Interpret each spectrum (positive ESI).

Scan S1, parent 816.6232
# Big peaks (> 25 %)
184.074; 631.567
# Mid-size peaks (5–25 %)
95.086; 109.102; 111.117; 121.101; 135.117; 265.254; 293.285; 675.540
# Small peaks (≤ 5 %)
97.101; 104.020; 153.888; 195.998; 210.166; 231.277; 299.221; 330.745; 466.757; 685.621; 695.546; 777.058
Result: By mass alone: 135.117 C10H15+, 121.101 C9H13+, 111.117 C8H15+, 109.102 C8H13+, 95.086 C7H11+. Elutes at 1158 s.

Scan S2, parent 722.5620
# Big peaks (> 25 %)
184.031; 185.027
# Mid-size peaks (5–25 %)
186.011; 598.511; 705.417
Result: Formula candidates: C39H82NO6P2+ (score 0.20, explains 91%). Elutes at 1167 s.

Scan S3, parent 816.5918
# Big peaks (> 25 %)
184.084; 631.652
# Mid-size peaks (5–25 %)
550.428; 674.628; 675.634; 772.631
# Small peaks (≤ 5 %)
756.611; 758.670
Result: Tentative composition C48H83NO7P+. This scan alone may not settle the call. Some main peaks are unassigned, so the spectrum may be mixed. Elutes at 1170 s.

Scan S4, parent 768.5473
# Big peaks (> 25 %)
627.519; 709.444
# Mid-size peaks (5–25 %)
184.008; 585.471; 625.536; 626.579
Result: Tentative composition C43H77NO8P+. The selected precursor is its M+2 isotope peak. Elutes at 1171 s.

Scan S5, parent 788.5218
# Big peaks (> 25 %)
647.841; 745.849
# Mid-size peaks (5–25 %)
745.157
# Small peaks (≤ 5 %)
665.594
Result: Tentative composition C43H76NNaO8P+. This scan alone may not settle the call. Some main peaks are unassigned, so the spectrum may be mixed. Elutes at 1172 s.

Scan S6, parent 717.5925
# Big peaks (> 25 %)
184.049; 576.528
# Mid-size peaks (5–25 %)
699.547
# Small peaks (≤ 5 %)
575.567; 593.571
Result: The ion is C40H82N2O6P+. This scan alone may not settle the call. Elutes at 1173 s.

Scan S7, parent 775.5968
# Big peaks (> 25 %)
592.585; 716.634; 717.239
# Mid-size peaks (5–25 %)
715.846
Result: Tentative composition C42H84N2O8P+. This scan alone may not settle the call. Elutes at 1175 s.

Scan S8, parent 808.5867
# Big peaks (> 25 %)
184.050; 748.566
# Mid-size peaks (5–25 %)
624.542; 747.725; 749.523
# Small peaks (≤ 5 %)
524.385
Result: Tentative composition C46H83NO8P+. This scan alone may not settle the call. Confidence 0.72. Elutes at 1178 s.
Fragment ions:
748.566 C44H79NO6P+ loss of C2H4O2

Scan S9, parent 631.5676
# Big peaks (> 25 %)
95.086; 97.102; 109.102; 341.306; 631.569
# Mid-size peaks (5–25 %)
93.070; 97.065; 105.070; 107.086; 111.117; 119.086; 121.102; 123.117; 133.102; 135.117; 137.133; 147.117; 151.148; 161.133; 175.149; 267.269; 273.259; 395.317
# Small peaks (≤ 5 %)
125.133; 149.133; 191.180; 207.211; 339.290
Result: Likely formula C41H76O5 ([M+H-H2O]+, ion C41H75O4+). Class: Glycerolipids. Confidence 0.91. Elutes at 1178 s.
Fragment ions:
631.569 precursor
395.317 C24H43O4+
341.306 C21H41O3+
273.259 C20H33+
267.269 C18H35O+
207.211 C15H27+
191.180 C14H23+
175.149 C13H19+
161.133 C12H17+
151.148 C11H19+
149.133 C11H17+
147.117 C11H15+
137.133 C10H17+
135.117 C10H15+
133.102 C10H13+
123.117 C9H15+
121.102 C9H13+
119.086 C9H11+
111.117 C8H15+
109.102 C8H13+
107.086 C8H11+
105.070 C8H9+
97.102 C7H13+
97.065 C6H9O+
95.086 C7H11+
93.070 C7H9+

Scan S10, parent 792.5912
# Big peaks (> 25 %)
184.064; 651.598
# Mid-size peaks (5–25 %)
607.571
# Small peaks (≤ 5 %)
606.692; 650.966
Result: Tentative composition C46H83NO7P+. Confidence 0.63. Elutes at 1185 s.
Fragment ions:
651.598 C44H77NO2+•
607.571 C42H73NO+•

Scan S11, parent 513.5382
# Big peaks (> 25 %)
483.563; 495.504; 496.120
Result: Reads as inorganic or metal-containing ion. This scan alone may not settle the call. Confidence 0.78. Elutes at 1190 s.

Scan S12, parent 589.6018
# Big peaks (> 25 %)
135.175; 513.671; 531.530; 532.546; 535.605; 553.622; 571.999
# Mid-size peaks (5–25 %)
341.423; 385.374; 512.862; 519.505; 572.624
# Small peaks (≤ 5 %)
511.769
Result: Reads as inorganic or metal-containing ion. Confidence 0.65. Elutes at 1193 s.

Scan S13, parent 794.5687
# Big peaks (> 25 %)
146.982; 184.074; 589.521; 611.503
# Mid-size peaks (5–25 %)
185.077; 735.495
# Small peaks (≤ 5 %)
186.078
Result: Tentative composition C43H82NNaO8P+. Confidence 0.67. Elutes at 1194 s.
Fragment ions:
735.495 C40H73NaO8P+ loss of C3H9N
589.521 C38H69O4+
146.982 C2H5NaO4P+

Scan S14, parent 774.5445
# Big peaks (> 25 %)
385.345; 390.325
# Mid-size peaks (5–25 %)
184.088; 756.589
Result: Tentative composition C45H77NO7P+. This scan alone may not settle the call. Elutes at 1204 s.

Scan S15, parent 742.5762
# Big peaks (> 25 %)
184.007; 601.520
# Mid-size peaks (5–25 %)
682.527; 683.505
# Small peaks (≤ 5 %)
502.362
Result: Tentative composition C42H81NO7P+. This scan alone may not settle the call. Confidence 0.81. Elutes at 1207 s.
Fragment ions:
683.505 C39H72O7P+ loss of C3H9N
601.520 C39H69O4+

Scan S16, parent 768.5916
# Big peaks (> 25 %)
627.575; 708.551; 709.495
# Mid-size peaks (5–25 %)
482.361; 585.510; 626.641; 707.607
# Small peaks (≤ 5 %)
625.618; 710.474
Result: Tentative composition C44H83NO7P+. Elutes at 1207 s.

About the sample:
Organism: Homo sapiens
MS platform: LTQ Orbitrap Velos
Run details: time: 48 h; material: cells; strain: HEK293T; treatment: viral protein ORF3a plasmid
Data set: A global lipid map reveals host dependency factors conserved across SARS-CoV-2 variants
